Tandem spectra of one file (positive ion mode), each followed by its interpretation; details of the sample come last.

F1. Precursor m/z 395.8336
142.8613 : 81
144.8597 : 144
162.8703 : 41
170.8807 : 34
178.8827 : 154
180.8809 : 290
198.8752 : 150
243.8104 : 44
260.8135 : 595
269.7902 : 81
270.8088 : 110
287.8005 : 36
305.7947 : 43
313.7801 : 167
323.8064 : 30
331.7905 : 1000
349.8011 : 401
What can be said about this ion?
Likely inorganic or metal-containing ion. Estimated probability 0.80. Eluted at 51 s.

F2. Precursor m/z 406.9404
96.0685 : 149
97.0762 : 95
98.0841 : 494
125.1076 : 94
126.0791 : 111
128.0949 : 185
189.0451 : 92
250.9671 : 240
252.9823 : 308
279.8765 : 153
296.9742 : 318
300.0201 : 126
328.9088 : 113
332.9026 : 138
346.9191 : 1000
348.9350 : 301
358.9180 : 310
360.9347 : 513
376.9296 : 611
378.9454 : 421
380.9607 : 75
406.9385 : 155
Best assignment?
Likely inorganic or metal-containing ion. Estimated probability 0.65. Eluted at 52 s.

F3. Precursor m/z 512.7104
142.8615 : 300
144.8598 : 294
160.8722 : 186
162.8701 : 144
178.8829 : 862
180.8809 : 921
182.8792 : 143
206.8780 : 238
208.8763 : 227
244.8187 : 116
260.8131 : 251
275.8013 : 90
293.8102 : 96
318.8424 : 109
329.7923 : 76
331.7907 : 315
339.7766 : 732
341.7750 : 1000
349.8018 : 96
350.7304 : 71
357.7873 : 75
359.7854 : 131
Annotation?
Likely inorganic or metal-containing ion. Estimated probability 0.80. Eluted at 50 s.

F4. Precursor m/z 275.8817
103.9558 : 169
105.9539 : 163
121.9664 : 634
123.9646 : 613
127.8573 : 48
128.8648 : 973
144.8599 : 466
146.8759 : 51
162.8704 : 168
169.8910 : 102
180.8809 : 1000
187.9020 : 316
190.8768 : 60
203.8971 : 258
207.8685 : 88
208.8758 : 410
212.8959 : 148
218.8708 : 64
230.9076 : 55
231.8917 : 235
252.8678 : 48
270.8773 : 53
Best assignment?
Likely inorganic or metal-containing ion. Estimated probability 0.80. Eluted at 48 s.

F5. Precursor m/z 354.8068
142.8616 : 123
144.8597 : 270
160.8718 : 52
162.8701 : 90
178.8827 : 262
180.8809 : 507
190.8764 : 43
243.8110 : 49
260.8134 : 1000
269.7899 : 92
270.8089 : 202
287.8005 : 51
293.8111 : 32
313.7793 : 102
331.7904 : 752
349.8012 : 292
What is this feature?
Likely inorganic or metal-containing ion. Estimated probability 0.80. Eluted at 49 s.

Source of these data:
MS platform: Q Exactive
Preparation in this study: Culture extracts and standards analysed by LC-MS on a Q Exactive, native mode or chelomics mode with post-column metal (Fe, Cu, Zn) addition.
Study design: Benchmarking of a chelomics approach (post-column metal infusion to detect metal-binding compounds) against native metabolomics. Tested on E. coli Nissle culture extracts with domoic acid and on purified siderophore and domoic acid standards.
Sample metadata: material: domoic acid standard; run type: standard
Study: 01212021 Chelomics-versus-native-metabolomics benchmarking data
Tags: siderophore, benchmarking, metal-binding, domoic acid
